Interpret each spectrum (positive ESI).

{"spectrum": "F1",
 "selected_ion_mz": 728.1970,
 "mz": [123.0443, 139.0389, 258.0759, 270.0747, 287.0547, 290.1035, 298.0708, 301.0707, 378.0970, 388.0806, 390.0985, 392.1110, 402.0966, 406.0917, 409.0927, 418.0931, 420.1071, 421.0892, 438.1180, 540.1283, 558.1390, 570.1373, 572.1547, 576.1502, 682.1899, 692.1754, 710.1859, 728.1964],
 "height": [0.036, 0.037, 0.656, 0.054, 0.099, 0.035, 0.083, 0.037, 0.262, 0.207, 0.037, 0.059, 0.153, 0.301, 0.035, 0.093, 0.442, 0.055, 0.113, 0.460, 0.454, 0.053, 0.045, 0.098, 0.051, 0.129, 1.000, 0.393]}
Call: Neutral losses: H2O to 710.1859, 2 H2O to 692.1754. Tentative formulas, best first: C38H34NO14+, score 0.88. Top candidate: [M+H]+ of C38H33NO14. Assuming C38H34NO14+: assigned ions: 710.1859 C38H32NO13+, 692.1754 C38H30NO12+, 682.1899 C37H32NO12+, 576.1502 C30H26NO11+, 572.1547 C31H26NO10+, 558.1390 C30H24NO10+, 540.1283 C30H22NO9+, 438.1180 C23H20NO8+, 420.1071 C23H18NO7+, 418.0931 C23H16NO7+, 406.0917 C22H16NO7+, 402.0966 C23H16NO6+, 388.0806 C22H14NO6+, 378.0970 C21H16NO6+, 298.0708 C16H12NO5+, 287.0547 C15H11O6+, 258.0759 C14H12NO4+. Retention 1.9 min.

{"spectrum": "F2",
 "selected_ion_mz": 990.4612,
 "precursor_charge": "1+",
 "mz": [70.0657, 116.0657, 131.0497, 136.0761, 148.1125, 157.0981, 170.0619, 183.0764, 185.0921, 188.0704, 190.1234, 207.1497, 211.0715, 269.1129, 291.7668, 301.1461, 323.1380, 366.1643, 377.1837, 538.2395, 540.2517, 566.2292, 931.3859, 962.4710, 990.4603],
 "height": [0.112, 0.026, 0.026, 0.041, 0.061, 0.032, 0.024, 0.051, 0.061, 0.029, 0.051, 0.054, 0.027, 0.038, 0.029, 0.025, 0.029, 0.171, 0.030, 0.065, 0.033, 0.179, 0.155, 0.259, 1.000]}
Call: Neutral losses: C3H9N to 931.3859. Fragments with one fitting formula: 148.1125 C10H14N+, 136.0761 C8H10NO+, 70.0657 C4H8N+. Retention 5.1 min.

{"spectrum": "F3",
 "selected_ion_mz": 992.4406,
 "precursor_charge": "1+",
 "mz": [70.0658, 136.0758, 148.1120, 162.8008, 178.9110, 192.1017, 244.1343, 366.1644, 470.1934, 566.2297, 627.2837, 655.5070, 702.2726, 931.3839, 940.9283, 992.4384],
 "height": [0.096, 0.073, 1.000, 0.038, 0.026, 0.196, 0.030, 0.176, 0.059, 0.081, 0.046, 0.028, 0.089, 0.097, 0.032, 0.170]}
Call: Fragments with one fitting formula: 148.1120 C10H14N+, 136.0758 C8H10NO+, 70.0658 C4H8N+. Retention 5.1 min.

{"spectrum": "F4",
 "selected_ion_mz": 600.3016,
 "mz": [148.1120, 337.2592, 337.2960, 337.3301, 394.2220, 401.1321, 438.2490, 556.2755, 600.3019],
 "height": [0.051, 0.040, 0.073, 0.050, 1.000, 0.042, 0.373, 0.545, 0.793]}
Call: Neutral losses: C6H10O5 to 438.2490. Tentative formulas, best first: C29H46NO12+, score 0.70. Assuming C29H46NO12+: assigned ions: 556.2755 C27H42NO11+, 438.2490 C23H36NO7+, 394.2220 C21H32NO6+, 337.2592 C17H37O6+. Retention 3.7 min.

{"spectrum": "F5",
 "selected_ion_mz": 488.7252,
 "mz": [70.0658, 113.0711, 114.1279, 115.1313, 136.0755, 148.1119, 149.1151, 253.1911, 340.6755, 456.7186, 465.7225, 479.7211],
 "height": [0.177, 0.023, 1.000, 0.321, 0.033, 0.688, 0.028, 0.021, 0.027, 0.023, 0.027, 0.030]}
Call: Fragments with one fitting formula: 148.1119 C10H14N+, 114.1279 C7H16N+, 70.0658 C4H8N+. Retention 5.0 min.

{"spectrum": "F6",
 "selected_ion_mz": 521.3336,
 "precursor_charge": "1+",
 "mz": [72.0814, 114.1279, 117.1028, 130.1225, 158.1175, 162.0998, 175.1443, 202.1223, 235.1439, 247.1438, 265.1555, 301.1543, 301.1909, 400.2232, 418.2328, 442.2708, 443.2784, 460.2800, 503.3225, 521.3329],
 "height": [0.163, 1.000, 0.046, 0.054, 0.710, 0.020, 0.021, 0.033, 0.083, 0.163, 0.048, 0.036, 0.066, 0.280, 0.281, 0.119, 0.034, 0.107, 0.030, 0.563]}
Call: Tentative composition C26H49O10+. A better scan would help confirm this. Some main peaks are unassigned, so the spectrum may be mixed. Retention 4.6 min.

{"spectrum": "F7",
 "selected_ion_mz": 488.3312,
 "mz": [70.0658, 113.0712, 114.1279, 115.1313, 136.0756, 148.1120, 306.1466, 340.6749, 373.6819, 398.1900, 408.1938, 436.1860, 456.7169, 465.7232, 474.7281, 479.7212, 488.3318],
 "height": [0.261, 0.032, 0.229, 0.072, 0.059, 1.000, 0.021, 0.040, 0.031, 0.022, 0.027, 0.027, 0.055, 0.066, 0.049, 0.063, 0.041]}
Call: Tentative composition C27H43N4O4+. What was isolated is the M+1 isotope of that ion. (p = 0.61). Retention 5.0 min.

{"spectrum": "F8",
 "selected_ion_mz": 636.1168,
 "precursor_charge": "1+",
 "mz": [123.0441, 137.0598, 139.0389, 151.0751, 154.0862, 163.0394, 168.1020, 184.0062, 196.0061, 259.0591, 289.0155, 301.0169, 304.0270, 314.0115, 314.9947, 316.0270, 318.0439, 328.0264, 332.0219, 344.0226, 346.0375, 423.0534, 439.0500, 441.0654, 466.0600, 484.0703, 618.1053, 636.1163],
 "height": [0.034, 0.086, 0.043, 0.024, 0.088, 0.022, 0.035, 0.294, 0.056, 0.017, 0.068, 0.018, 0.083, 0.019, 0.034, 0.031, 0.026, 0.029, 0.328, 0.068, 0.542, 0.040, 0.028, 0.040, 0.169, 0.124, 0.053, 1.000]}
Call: Tentative formulas, best first: C31H26NO12S+, score 0.09. Retention 1.9 min.

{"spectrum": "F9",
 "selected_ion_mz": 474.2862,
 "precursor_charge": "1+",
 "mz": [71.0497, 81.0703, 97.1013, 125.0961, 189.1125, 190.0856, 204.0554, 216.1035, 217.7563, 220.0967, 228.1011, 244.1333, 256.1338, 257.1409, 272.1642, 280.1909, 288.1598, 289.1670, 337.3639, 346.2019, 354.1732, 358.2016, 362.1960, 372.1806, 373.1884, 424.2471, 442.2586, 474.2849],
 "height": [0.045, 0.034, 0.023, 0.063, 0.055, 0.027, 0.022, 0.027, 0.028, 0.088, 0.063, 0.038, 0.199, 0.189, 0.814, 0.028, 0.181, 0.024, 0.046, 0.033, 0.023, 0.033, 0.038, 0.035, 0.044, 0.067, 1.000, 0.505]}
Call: Tentative composition C27H40NO6+. (p = 0.51). Retention 5.3 min.
Peak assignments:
  474.2849: C27H40NO6+ precursor
  442.2586: C26H36NO5+ (loss of CH4O)
  424.2471: C26H34NO4+ (loss of CH6O2)
  288.1598: C17H22NO3+ (loss of C10H18O3)
  272.1642: C17H22NO2+
  257.1409: C16H19NO2+•
  256.1338: C16H18NO2+
  228.1011: C14H14NO2+
  220.0967: C12H14NO3+
  189.1125: C9H17O4+
  125.0961: C8H13O+
  71.0497: C4H7O+

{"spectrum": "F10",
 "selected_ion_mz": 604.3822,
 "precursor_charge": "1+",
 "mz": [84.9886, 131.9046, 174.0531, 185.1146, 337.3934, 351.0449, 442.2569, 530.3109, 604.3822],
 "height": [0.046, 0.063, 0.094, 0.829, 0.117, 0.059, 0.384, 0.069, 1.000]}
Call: Tentative formulas, best first: C32H55NNaO8+, score 0.40. Retention 7.0 min.

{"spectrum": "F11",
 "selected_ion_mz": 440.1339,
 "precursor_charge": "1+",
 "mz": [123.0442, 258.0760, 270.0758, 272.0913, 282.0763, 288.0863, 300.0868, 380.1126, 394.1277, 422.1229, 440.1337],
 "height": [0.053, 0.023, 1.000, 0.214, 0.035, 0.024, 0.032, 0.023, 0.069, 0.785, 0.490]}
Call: Ion C23H22NO8+, likely [M+H]+ of C23H21NO8; structure open. (p = 0.72). Retention 3.8 min.
Peak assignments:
  440.1337: C23H22NO8+ precursor
  422.1229: C23H20NO7+ (loss of H2O)
  394.1277: C22H20NO6+ (loss of CH2O2)
  272.0913: C15H14NO4+ (loss of C8H8O4)
  270.0758: C15H12NO4+ (loss of C8H10O4)
  123.0442: C7H7O2+

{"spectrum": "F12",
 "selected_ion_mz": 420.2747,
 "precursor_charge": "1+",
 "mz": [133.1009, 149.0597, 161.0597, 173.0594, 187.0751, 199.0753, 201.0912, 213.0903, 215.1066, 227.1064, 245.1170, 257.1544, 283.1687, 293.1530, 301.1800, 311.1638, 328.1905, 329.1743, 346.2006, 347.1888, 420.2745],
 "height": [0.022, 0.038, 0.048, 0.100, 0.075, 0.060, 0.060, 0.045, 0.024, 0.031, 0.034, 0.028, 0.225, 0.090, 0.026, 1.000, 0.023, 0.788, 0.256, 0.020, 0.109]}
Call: Tentative composition C24H38NO5+. Some main peaks are unassigned, so the spectrum may be mixed. Retention 6.2 min.

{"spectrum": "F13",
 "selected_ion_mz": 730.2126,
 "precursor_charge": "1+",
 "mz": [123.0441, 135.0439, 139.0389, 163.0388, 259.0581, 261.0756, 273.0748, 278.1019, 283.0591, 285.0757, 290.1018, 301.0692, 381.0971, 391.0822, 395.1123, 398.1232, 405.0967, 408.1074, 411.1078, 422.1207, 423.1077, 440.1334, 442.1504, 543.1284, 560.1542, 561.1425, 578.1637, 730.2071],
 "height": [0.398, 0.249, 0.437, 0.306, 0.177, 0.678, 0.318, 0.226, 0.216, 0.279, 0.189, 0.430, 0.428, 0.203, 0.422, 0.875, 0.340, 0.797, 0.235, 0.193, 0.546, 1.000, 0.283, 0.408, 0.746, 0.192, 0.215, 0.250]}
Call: Tentative composition C38H36NO14+. (p = 0.70). Retention 1.9 min.
Peak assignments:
  730.2071: C38H36NO14+ precursor
  560.1542: C30H26NO10+ (loss of C8H10O4)
  543.1284: C30H23O10+ (loss of C8H13NO4)
  442.1504: C23H24NO8+
  440.1334: C23H22NO8+
  423.1077: C23H19O8+
  422.1207: C20H22O10+•
  411.1078: C22H19O8+
  408.1074: C22H18NO7+
  405.0967: C23H17O7+
  398.1232: C21H20NO7+
  395.1123: C22H19O7+
  391.0822: C22H15O7+
  381.0971: C21H17O7+
  290.1018: C15H16NO5+
  285.0757: C16H13O5+
  283.0591: C16H11O5+
  278.1019: C14H16NO5+
  273.0748: C15H13O5+
  261.0756: C14H13O5+
  163.0388: C9H7O3+
  139.0389: C7H7O3+
  135.0439: C8H7O2+
  123.0441: C7H7O2+

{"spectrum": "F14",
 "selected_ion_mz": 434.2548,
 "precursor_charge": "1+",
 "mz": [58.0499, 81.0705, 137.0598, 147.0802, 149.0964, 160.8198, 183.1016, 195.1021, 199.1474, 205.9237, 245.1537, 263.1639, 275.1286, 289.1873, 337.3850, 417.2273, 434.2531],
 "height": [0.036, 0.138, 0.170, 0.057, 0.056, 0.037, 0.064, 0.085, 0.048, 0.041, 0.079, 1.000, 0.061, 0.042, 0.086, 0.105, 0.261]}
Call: Tentative composition C24H36NO6+. (p = 0.70). Retention 5.4 min.
Peak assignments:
  434.2531: C24H36NO6+ precursor
  417.2273: C24H33O6+ (loss of NH3)
  275.1286: C16H19O4+ (loss of C8H17NO2)
  263.1639: C16H23O3+ (loss of C8H13NO3)
  245.1537: C16H21O2+ (loss of C8H15NO4)
  199.1474: C15H19+
  195.1021: C11H15O3+
  183.1016: C10H15O3+
  149.0964: C10H13O+
  147.0802: C10H11O+
  137.0598: C8H9O2+
  81.0705: C6H9+

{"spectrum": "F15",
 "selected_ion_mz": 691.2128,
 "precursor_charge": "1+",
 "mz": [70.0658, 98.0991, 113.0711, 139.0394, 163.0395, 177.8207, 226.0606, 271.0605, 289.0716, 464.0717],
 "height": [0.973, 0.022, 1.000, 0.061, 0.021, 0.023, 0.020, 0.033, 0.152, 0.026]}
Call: Fragments with one fitting formula: 139.0394 C7H7O3+, 113.0711 C5H9N2O+, 70.0658 C4H8N+. Tentative formulas, best first: C35H35N2O13+, score 0.12. Retention 4.1 min.

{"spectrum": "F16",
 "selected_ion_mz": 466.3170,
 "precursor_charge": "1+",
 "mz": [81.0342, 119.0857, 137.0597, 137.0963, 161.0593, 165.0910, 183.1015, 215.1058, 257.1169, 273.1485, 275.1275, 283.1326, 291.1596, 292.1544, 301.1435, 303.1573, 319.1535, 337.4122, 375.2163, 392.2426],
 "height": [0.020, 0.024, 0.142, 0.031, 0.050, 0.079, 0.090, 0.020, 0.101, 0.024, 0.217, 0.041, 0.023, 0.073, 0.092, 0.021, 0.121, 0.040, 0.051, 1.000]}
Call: Tentative composition C26H44NO6+. (p = 0.51). Retention 6.8 min.
Peak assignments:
  392.2426: C22H34NO5+ (loss of C4H10O)
  292.1544: C16H22NO4+ (loss of C10H22O2)
  183.1015: C10H15O3+
  165.0910: C10H13O2+
  161.0593: C10H9O2+
  137.0597: C8H9O2+

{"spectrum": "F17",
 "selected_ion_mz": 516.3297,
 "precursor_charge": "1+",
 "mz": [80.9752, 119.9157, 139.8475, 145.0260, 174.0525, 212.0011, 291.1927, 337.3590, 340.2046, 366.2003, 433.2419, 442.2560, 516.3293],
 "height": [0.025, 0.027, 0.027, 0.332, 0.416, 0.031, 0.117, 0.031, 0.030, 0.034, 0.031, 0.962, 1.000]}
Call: Tentative formulas, best first: C28H47NNaO6+, score 0.10. Retention 7.1 min.

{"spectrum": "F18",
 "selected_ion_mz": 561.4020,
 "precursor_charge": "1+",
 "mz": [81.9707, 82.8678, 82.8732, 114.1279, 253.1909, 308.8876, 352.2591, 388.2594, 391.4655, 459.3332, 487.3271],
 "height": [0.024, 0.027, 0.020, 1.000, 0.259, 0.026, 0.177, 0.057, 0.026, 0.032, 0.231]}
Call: Fragments with one fitting formula: 114.1279 C7H16N+. Tentative formulas, best first: C31H53N4O5+, score 0.10. Retention 6.1 min.

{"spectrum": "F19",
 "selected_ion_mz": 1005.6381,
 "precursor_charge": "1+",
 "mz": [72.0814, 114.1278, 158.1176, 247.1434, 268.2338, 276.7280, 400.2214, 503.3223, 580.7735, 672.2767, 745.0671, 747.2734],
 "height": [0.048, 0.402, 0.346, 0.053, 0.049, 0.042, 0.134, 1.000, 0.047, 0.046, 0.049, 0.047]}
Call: Ion C54H85N8O10+, likely [2M+H]+ of C27H42N4O5; structure open. Another ion of the same compound would help confirm this. (p = 0.83). Retention 5.1 min.
Peak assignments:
  247.1434: C14H19N2O2+
  158.1176: C8H16NO2+
  114.1278: C7H16N+
  72.0814: C4H10N+

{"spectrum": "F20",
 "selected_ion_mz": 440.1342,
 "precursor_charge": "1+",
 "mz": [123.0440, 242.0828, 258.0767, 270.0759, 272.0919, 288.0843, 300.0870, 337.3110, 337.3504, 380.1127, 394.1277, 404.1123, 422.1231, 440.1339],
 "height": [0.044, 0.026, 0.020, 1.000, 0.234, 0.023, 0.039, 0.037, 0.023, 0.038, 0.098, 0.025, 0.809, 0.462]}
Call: Ion C23H22NO8+, likely [M+H]+ of C23H21NO8; structure open. (p = 0.72). Retention 2.0 min.
Peak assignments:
  440.1339: C23H22NO8+ precursor
  422.1231: C23H20NO7+ (loss of H2O)
  394.1277: C22H20NO6+ (loss of CH2O2)
  272.0919: C15H14NO4+ (loss of C8H8O4)
  270.0759: C15H12NO4+ (loss of C8H10O4)
  123.0440: C7H7O2+

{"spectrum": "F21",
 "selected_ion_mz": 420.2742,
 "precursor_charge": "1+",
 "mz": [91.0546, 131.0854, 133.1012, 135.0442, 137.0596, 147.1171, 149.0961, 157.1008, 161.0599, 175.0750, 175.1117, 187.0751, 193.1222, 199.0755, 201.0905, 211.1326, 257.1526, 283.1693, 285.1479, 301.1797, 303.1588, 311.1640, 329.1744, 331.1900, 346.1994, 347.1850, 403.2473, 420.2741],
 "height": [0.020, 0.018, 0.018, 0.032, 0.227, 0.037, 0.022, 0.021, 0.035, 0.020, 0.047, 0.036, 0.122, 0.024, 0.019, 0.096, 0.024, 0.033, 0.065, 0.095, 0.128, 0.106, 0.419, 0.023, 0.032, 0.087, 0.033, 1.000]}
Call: Fragments with one fitting formula: 157.1008 C12H13+, 147.1171 C11H15+. Retention 7.2 min.

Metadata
Sample origin: Zamia pumila
Acquired on: Orbitrap Fusion
Run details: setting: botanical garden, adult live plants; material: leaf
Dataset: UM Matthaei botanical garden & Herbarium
